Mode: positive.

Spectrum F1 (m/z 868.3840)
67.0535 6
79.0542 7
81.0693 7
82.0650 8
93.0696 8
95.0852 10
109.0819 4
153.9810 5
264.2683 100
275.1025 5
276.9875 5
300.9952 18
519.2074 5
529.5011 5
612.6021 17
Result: By mass alone: 95.0852 C7H11+, 93.0696 C7H9+, 82.0650 C5H8N+, 81.0693 C6H9+, 79.0542 C6H7+, 67.0535 C5H7+. Elutes at 10.1 min. CE 32.

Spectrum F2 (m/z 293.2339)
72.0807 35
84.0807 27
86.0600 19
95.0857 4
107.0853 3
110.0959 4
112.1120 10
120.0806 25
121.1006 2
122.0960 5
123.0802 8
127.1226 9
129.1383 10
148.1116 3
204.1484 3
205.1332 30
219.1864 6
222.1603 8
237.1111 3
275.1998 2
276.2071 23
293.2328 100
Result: Losses from the precursor: NH3 to 276.2071. Candidate ion formulas, none certain: C16H29N4O+, score 0.94. If right, neutral C16H28N4O, [M+H]+. Under C16H29N4O+: peaks explained: 276.2071 C16H26N3O+, 222.1603 C12H20N3O+, 219.1864 C14H23N2+, 205.1332 C12H17N2O+, 204.1484 C12H18N3+, 148.1116 C10H14N+, 129.1383 C7H17N2+, 127.1226 C7H15N2+, 122.0960 C8H12N+, 120.0806 C8H10N+, 112.1120 C7H14N+, 110.0959 C7H12N+, 107.0853 C8H11+, 95.0857 C7H11+, 86.0600 C4H8NO+, 84.0807 C5H10N+, 72.0807 C4H10N+. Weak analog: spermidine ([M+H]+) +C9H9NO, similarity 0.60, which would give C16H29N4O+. The spectrum may be mixed. Elutes at 12.2 min. CE 32.

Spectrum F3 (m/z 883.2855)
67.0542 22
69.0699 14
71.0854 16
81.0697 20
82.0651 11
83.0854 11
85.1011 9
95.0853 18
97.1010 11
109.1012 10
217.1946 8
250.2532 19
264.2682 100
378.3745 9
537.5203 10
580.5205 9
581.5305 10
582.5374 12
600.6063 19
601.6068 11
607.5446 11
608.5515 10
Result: By mass alone: 109.1012 C8H13+, 97.1010 C7H13+, 95.0853 C7H11+, 85.1011 C6H13+, 83.0854 C6H11+, 82.0651 C5H8N+, 81.0697 C6H9+, 71.0854 C5H11+, 69.0699 C5H9+, 67.0542 C5H7+. Elutes at 10.2 min. CE 32.

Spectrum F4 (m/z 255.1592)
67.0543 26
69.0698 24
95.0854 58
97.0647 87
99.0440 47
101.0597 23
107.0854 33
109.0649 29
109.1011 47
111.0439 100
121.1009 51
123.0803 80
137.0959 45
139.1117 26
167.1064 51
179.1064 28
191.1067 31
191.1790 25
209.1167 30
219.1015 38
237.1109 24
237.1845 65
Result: Likely formula C14H22O4 ([M+H]+, ion C14H23O4+). Confidence 0.77. The spectrum may be mixed. Elutes at 13.5 min. CE 32.
Assigned peaks: 67.0543 = C5H7+ | 69.0698 = C5H9+ | 95.0854 = C7H11+ | 97.0647 = C6H9O+ | 99.0440 = C5H7O2+ | 101.0597 = C5H9O2+ | 107.0854 = C8H11+ | 109.0649 = C7H9O+ | 109.1011 = C8H13+ | 111.0439 = C6H7O2+ | 137.0959 = C9H13O+ | 139.1117 = C9H15O+ | 167.1064 = C10H15O2+ | 179.1064 = C11H15O2+ | 191.1067 = C12H15O2+ | 209.1167 = C12H17O3+

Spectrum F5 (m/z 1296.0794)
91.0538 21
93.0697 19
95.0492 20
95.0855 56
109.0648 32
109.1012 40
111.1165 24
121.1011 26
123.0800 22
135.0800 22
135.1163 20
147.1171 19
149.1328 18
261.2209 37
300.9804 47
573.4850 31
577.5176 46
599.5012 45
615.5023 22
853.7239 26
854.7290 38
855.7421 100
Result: By mass alone: 149.1328 C11H17+, 147.1171 C11H15+, 135.1163 C10H15+, 111.1165 C8H15+, 109.1012 C8H13+, 95.0855 C7H11+, 93.0697 C7H9+, 91.0538 C7H7+. Elutes at 10.0 min. CE 32.

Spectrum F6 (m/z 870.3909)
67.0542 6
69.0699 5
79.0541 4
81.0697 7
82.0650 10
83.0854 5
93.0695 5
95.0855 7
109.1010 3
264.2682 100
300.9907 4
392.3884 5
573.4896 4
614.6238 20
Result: By mass alone: 95.0855 C7H11+, 82.0650 C5H8N+, 81.0697 C6H9+, 67.0542 C5H7+. Elutes at 10.2 min. CE 32.

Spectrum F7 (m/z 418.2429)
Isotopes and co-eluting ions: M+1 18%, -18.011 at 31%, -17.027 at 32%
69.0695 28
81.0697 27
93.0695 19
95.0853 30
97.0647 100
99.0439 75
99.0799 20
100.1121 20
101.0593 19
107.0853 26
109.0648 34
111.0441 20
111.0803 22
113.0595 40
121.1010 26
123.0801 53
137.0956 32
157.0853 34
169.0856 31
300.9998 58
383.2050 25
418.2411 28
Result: Tentative composition C20H36NO8+. Confidence 0.80. Elutes at 12.8 min. CE 32.
Assigned peaks: 69.0695 = C5H9+ | 81.0697 = C6H9+ | 93.0695 = C7H9+ | 95.0853 = C7H11+ | 97.0647 = C6H9O+ | 99.0439 = C5H7O2+ | 99.0799 = C6H11O+ | 101.0593 = C5H9O2+ | 107.0853 = C8H11+ | 109.0648 = C7H9O+ | 111.0441 = C6H7O2+ | 111.0803 = C7H11O+ | 113.0595 = C6H9O2+ | 137.0956 = C9H13O+ | 157.0853 = C8H13O3+ | 169.0856 = C9H13O3+ | 383.2050 = C20H31O7+ | 418.2411 = precursor

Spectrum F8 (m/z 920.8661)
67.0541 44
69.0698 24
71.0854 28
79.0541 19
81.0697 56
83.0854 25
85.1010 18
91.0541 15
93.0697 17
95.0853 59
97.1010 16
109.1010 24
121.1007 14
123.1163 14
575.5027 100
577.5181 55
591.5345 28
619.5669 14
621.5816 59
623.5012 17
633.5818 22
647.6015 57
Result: Tentative composition C58H114NO6+. Confidence 0.87. The spectrum may be mixed. Elutes at 10.5 min. CE 32.
Assigned peaks: 67.0541 = C5H7+ | 69.0698 = C5H9+ | 71.0854 = C5H11+ | 79.0541 = C6H7+ | 81.0697 = C6H9+ | 83.0854 = C6H11+ | 85.1010 = C6H13+ | 91.0541 = C7H7+ | 93.0697 = C7H9+ | 95.0853 = C7H11+ | 97.1010 = C7H13+ | 109.1010 = C8H13+ | 577.5181 = C37H69O4+ | 591.5345 = C38H71O4+ | 619.5669 = C40H75O4+ | 621.5816 = C40H77O4+ | 633.5818 = C41H77O4+

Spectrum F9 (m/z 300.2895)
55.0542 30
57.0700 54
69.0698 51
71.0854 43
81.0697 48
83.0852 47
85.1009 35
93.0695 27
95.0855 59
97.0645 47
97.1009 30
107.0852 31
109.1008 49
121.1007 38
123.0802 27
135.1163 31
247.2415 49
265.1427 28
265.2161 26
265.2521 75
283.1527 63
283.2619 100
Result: Likely formula C18H34O2 ([M+NH4]+, ion C18H38NO2+). Confidence 0.86. The spectrum may be mixed. Elutes at 14.7 min. CE 32.
Assigned peaks: 55.0542 = C4H7+ | 57.0700 = C4H9+ | 69.0698 = C5H9+ | 71.0854 = C5H11+ | 81.0697 = C6H9+ | 83.0852 = C6H11+ | 85.1009 = C6H13+ | 93.0695 = C7H9+ | 95.0855 = C7H11+ | 97.0645 = C6H9O+ | 97.1009 = C7H13+ | 107.0852 = C8H11+ | 109.1008 = C8H13+ | 135.1163 = C10H15+ | 247.2415 = C18H31+ | 265.2521 = C18H33O+ | 283.2619 = C18H35O2+

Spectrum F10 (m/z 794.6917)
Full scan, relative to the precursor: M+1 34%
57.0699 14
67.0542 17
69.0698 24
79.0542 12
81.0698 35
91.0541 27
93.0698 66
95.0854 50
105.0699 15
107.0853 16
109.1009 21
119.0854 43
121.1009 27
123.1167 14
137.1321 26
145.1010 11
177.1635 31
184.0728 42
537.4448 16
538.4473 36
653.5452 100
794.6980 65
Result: By mass alone: 145.1010 C11H13+, 137.1321 C10H17+, 119.0854 C9H11+, 109.1009 C8H13+, 107.0853 C8H11+, 105.0699 C8H9+, 95.0854 C7H11+, 93.0698 C7H9+, 91.0541 C7H7+, 81.0698 C6H9+, 79.0542 C6H7+, 69.0698 C5H9+, 67.0542 C5H7+, 57.0699 C4H9+. Elutes at 10.7 min. CE 32.

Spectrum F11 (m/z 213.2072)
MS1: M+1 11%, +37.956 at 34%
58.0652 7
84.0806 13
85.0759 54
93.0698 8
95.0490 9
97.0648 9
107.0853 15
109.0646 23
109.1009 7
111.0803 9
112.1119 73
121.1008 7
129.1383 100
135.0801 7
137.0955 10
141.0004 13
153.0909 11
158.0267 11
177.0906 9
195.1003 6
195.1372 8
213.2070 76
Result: Tentative composition C11H25N4+. Confidence 0.78. Elutes at 12.8 min. CE 32.
Assigned peaks: 58.0652 = C3H8N+ | 84.0806 = C5H10N+ | 85.0759 = C4H9N2+ | 93.0698 = C7H9+ | 107.0853 = C8H11+ | 109.1009 = C8H13+ | 112.1119 = C7H14N+ | 129.1383 = C7H17N2+ | 213.2070 = precursor

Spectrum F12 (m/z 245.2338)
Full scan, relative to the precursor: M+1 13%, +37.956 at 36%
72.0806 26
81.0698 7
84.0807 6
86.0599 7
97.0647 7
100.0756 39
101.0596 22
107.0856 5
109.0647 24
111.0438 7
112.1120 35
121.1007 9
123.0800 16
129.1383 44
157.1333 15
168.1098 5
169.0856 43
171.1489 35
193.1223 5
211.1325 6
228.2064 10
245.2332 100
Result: Tentatively N1-acetylspermine, CC(=O)NCCCNCCCCNCCCN or a related isomer (C12H28N4O, [M+H]+). Confidence 0.59. Elutes at 12.6 min. CE 32.
Assigned peaks: 72.0806 = C4H10N+ | 81.0698 = C6H9+ | 84.0807 = C5H10N+ | 86.0599 = C4H8NO+ | 97.0647 = C6H9O+ | 100.0756 = C5H10NO+ | 107.0856 = C8H11+ | 109.0647 = C7H9O+ | 112.1120 = C7H14N+ | 129.1383 = C7H17N2+ | 157.1333 = C8H17N2O+ | 171.1489 = C9H19N2O+ | 228.2064 = C12H26N3O+ | 245.2332 = precursor
Chance of each structure for C12H28N4O [M+H]+: N1-acetylspermine, CC(=O)NCCCNCCCCNCCCN, p=0.37 | CC(=O)NCCCNCCCNCCCCN, p=0.07 | CC(=O)NCCCCNCCCNCCCN, p=0.04 | none of these, p=0.52

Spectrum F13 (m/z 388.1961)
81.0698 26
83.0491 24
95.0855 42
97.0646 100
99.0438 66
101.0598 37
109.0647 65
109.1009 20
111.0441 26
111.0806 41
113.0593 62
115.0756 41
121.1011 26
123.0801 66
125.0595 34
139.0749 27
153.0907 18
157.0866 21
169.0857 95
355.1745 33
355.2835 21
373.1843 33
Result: Tentative composition C18H30NO8+. Confidence 0.65. The spectrum may be mixed. Elutes at 13.3 min. CE 32.
Assigned peaks: 81.0698 = C6H9+ | 83.0491 = C5H7O+ | 95.0855 = C7H11+ | 97.0646 = C6H9O+ | 99.0438 = C5H7O2+ | 101.0598 = C5H9O2+ | 109.0647 = C7H9O+ | 109.1009 = C8H13+ | 111.0441 = C6H7O2+ | 111.0806 = C7H11O+ | 113.0593 = C6H9O2+ | 115.0756 = C6H11O2+ | 125.0595 = C7H9O2+ | 139.0749 = C8H11O2+ | 153.0907 = C9H13O2+ | 157.0866 = C8H13O3+ | 169.0857 = C9H13O3+

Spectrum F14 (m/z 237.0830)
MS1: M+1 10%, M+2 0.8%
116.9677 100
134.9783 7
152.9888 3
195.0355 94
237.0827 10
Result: Probably not a sample metabolite as such: calcium adduct ion, CaC8H21O3S+. Confidence 0.93. Elutes at 11.7 min. CE 32.

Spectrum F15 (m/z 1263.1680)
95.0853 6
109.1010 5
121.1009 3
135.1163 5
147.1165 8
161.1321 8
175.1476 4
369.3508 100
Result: Probably CE 16:1, C43H74O2, as [2M+NH4]+. This ion alone may not settle the call. Confidence 0.88. Elutes at 10.3 min. CE 32.
Assigned peaks: 95.0853 = C7H11+ | 109.1010 = C8H13+ | 135.1163 = C10H15+ | 147.1165 = C11H15+ | 161.1321 = C12H17+ | 369.3508 = C27H45+

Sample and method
Organism: Mus musculus
MS platform: Thermo Q Exactive HF hybrid Orbitrap
This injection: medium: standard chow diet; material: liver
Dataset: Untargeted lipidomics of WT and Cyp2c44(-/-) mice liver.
